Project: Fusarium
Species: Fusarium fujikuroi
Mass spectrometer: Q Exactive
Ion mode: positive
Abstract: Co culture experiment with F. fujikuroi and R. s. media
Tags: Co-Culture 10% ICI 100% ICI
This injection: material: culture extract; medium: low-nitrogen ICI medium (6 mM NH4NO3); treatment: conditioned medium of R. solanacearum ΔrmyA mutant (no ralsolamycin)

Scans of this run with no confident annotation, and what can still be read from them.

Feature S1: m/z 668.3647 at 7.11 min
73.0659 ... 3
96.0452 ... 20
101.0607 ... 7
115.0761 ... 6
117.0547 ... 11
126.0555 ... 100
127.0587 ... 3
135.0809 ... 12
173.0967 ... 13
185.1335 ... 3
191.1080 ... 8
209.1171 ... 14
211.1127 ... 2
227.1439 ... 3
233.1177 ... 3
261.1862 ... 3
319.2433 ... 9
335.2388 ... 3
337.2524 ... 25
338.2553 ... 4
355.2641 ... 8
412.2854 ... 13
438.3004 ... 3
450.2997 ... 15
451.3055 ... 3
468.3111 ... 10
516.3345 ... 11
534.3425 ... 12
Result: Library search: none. Candidate ion formulas, none certain: C34H54NO12+ (score 0.48, explains 97%). Small ions: 135.0809 C9H11O+, 126.0555 C6H8NO2+, 117.0547 C5H9O3+, 115.0761 C6H11O2+, 101.0607 C5H9O2+, 96.0452 C5H6NO+.

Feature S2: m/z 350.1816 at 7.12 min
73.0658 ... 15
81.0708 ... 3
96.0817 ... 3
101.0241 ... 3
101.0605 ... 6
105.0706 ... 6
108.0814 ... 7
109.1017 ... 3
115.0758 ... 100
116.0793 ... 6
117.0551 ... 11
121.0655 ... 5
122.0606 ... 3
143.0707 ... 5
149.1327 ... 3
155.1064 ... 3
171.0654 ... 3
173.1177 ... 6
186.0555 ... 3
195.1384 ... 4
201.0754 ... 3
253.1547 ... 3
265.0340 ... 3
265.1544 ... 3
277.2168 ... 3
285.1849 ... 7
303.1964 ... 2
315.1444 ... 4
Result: Likely formula C15H24O8 ([M+NH4]+, ion C15H28NO8+). A better scan would help confirm this.
Peak assignments: 195.1384 C12H19O2+ (loss of C3H9NO6); 173.1177 C9H17O3+ (loss of C6H11NO5); 143.0707 C7H11O3+; 121.0655 C8H9O+; 117.0551 C5H9O3+; 115.0758 C6H11O2+; 105.0706 C8H9+; 101.0605 C5H9O2+; 73.0658 C4H9O+

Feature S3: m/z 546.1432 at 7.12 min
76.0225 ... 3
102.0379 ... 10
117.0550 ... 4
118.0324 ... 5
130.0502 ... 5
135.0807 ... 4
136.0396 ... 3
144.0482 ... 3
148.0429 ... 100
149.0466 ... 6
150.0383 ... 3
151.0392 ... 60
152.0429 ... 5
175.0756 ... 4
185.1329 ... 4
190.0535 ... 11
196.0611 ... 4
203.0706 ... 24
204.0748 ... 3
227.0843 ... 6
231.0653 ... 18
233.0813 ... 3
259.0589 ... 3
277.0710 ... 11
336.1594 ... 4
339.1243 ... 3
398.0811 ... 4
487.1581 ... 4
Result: Tentative composition C26H28NO10S+.
Peak assignments: 277.0710 C14H13O6+; 231.0653 C13H11O4+; 203.0706 C12H11O3+; 190.0535 C7H12NO3S+; 185.1329 C14H17+; 151.0392 C8H7O3+; 148.0429 C5H10NO2S+; 135.0807 C9H11O+; 130.0502 C5H8NO3+; 118.0324 C4H8NOS+; 117.0550 C5H9O3+; 102.0379 C4H8NS+

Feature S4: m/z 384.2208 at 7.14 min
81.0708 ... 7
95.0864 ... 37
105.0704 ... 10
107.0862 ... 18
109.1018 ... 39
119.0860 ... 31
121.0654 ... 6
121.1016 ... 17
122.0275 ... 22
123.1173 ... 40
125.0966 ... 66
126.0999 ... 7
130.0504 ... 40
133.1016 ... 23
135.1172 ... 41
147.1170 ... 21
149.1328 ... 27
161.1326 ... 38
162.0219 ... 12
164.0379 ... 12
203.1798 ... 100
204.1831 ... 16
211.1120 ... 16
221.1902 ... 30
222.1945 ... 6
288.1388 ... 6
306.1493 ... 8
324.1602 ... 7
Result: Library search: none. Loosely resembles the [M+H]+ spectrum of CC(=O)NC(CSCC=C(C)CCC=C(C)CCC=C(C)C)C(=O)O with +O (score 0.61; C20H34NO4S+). Candidate ion formulas, none certain: C20H34NO4S+ (score 0.84, explains 96%). If C20H34NO4S+: fragment formulas: 221.1902 C15H25O+, 211.1120 C15H15O+, 203.1798 C15H23+, 164.0379 C5H10NO3S+, 162.0219 C5H8NO3S+, 161.1326 C12H17+, 149.1328 C11H17+, 147.1170 C11H15+, 135.1172 C10H15+, 133.1016 C10H13+, 130.0504 C5H8NO3+, 125.0966 C8H13O+, 123.1173 C9H15+, 122.0275 C3H8NO2S+, 121.1016 C9H13+, 121.0654 C8H9O+, 119.0860 C9H11+, 109.1018 C8H13+, 107.0862 C8H11+, 105.0704 C8H9+, 95.0864 C7H11+, 81.0708 C6H9+.

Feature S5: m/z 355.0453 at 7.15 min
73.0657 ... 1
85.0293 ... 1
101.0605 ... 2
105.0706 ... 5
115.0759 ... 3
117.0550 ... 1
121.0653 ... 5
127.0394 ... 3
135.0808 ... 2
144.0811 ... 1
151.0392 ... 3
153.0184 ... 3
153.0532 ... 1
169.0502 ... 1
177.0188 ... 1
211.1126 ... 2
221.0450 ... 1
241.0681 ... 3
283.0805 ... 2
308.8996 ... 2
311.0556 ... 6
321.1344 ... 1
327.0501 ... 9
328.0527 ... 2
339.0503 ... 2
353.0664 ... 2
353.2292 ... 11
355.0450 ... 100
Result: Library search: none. No confident formula. Losses from the precursor: CO2 to 311.0556. Small ions: 144.0811 C10H10N+, 135.0808 C9H11O+, 127.0394 C6H7O3+, 121.0653 C8H9O+, 117.0550 C5H9O3+, 115.0759 C6H11O2+, 105.0706 C8H9+, 101.0605 C5H9O2+, 85.0293 C4H5O2+, 73.0657 C4H9O+.

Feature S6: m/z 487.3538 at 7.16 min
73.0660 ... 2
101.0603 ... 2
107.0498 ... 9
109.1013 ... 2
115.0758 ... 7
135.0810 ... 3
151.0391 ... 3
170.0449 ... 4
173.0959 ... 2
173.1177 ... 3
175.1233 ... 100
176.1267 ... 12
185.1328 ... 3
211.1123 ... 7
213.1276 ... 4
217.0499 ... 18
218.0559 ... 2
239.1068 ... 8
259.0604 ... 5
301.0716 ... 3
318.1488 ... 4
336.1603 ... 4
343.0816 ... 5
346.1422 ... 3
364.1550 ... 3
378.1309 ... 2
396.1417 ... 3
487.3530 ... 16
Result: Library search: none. Candidate ion formulas, none certain: C29H47N2O4+ (score 0.20, explains 64%). Small ions: 115.0758 C6H11O2+, 107.0498 C7H7O+.

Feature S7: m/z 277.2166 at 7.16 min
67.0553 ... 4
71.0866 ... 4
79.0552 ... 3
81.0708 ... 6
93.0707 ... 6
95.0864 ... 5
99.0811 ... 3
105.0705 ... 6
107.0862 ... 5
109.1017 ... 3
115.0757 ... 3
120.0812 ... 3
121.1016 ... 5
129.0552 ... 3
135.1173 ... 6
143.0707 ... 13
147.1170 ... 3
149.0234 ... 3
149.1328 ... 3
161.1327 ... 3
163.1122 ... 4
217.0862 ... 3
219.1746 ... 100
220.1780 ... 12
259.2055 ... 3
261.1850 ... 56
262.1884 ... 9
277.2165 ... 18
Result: Tentative composition C18H29O2+.
Peak assignments: 277.2165 C18H29O2+ (precursor); 261.1850 C17H25O2+ (loss of CH4); 219.1746 C15H23O+ (loss of C3H6O); 135.1173 C10H15+ (loss of C8H14O2); 121.1016 C9H13+ (loss of C9H16O2); 107.0862 C8H11+ (loss of C10H18O2); 105.0705 C8H9+ (loss of C10H20O2); 95.0864 C7H11+ (loss of C11H18O2); 93.0707 C7H9+ (loss of C11H20O2); 81.0708 C6H9+ (loss of C12H20O2)

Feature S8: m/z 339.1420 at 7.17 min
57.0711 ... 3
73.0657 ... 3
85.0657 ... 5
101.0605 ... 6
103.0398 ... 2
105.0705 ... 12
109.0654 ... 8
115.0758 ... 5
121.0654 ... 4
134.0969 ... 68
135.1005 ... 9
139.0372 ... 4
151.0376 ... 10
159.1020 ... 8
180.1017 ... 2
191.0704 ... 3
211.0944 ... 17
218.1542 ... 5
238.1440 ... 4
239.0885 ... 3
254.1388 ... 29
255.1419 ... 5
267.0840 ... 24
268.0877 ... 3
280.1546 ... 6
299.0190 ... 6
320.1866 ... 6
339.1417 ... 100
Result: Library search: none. No confident formula. Small ions: 134.0969 C9H12N+, 121.0654 C8H9O+, 115.0758 C6H11O2+, 109.0654 C7H9O+, 105.0705 C8H9+, 101.0605 C5H9O2+, 85.0657 C5H9O+.

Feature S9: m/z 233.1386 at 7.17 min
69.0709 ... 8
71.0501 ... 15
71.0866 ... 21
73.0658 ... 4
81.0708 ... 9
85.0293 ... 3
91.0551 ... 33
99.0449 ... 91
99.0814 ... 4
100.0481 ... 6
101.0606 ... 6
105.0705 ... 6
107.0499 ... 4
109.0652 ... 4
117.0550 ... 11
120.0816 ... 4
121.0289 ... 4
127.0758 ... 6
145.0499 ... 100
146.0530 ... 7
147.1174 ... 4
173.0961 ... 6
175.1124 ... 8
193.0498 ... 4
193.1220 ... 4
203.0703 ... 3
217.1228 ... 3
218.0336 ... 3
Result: Likely formula C11H20O5 ([M+H]+, ion C11H21O5+).
Peak assignments: 145.0499 C6H9O4+ (loss of C5H12O); 127.0758 C7H11O2+ (loss of C4H10O3); 121.0289 C7H5O2+ (loss of C4H16O3); 117.0550 C5H9O3+ (loss of C6H12O2); 105.0705 C8H9+ (loss of C3H12O5); 101.0606 C5H9O2+ (loss of C6H12O3); 99.0449 C5H7O2+ (loss of C6H14O3); 91.0551 C7H7+ (loss of C4H14O5); 81.0708 C6H9+ (loss of C5H12O5); 73.0658 C4H9O+ (loss of C7H12O4); 71.0866 C5H11+ (loss of C6H10O5); 71.0501 C4H7O+ (loss of C7H14O4); 69.0709 C5H9+ (loss of C6H12O5)

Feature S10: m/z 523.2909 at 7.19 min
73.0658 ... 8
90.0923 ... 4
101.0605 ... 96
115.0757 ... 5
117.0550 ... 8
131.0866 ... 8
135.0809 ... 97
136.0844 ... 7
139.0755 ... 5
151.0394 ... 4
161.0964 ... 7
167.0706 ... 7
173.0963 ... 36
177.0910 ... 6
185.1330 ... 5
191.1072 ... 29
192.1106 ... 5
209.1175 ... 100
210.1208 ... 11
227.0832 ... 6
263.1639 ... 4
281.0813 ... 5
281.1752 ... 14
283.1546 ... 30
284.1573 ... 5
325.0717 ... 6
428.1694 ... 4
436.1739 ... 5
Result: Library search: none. Candidate ion formulas, none certain: C29H39N4O5+ (score 0.11, explains 96%). Small ions: 135.0809 C9H11O+, 131.0866 C10H11+, 117.0550 C5H9O3+, 115.0757 C6H11O2+, 101.0605 C5H9O2+, 73.0658 C4H9O+.

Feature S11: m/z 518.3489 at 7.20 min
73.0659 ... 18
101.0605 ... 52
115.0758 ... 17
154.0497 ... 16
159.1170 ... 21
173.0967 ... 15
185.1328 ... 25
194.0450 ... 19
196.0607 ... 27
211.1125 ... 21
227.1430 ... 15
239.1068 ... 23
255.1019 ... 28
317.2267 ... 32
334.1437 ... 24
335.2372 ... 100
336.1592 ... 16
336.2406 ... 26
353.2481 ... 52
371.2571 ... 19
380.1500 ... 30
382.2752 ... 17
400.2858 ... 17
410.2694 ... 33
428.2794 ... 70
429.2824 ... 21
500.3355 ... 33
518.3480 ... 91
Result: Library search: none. No confident formula. Small ions: 159.1170 C12H15+, 115.0758 C6H11O2+, 101.0605 C5H9O2+.

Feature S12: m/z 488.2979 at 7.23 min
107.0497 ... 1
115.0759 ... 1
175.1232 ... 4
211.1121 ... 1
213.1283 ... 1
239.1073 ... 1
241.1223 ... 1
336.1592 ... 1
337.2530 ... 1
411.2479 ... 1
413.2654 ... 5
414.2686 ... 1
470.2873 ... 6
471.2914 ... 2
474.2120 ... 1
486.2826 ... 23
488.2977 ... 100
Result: The ion is C26H43NNaO6+.

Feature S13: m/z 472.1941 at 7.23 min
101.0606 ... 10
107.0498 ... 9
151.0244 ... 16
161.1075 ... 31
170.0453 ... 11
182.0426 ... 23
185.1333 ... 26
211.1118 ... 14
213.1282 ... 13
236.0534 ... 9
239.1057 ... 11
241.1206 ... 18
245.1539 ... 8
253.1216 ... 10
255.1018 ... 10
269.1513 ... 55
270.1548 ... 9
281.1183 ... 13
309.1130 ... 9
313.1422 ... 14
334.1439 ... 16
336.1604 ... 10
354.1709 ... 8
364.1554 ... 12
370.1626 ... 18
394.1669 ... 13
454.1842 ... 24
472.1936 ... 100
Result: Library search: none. No confident formula. Losses from the precursor: H2O to 454.1842. Small ions: 161.1075 C10H13N2+, 107.0498 C7H7O+, 101.0606 C5H9O2+.

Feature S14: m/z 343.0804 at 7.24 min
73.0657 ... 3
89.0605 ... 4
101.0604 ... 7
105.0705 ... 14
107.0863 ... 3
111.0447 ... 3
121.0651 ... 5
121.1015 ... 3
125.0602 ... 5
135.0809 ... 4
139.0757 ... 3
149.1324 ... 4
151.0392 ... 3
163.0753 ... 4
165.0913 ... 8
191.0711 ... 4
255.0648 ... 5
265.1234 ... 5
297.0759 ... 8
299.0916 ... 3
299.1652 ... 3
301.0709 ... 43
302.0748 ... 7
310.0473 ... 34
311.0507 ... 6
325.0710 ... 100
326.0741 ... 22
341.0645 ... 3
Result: Likely formula C18H14O7 ([M+H]+, ion C18H15O7+).
Structure candidates for C18H14O7 [M+H]+, most likely first: CC(=O)c1c(O)cc(O)cc1Cc1cc2cc(O)cc(O)c2c(=O)o1 (in silico), p=6%; COc1cc2oc3c(c(=O)c2c(O)c1C)-c1ccc(O)cc1OC3O, p=5%; none of these, p=89%
Peak assignments: 325.0710 C18H13O6+ (loss of H2O); 310.0473 C17H10O6+•; 301.0709 C16H13O6+ (loss of C2H2O); 297.0759 C17H13O5+ (loss of CH2O2); 191.0711 C11H11O3+ (loss of C7H4O4); 125.0602 C7H9O2+; 121.0651 C8H9O+; 105.0705 C8H9+

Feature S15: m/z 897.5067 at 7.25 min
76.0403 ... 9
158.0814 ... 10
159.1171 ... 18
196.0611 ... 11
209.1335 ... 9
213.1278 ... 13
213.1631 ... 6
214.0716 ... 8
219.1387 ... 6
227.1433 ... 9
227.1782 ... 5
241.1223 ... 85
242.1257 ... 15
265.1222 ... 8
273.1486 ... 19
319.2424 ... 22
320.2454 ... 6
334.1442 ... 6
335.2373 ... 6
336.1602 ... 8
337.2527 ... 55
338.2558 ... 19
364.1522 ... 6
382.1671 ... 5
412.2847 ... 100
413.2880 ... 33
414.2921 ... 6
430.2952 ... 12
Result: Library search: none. No confident formula. Small ions: 159.1171 C12H15+, 76.0403 C2H6NO2+.
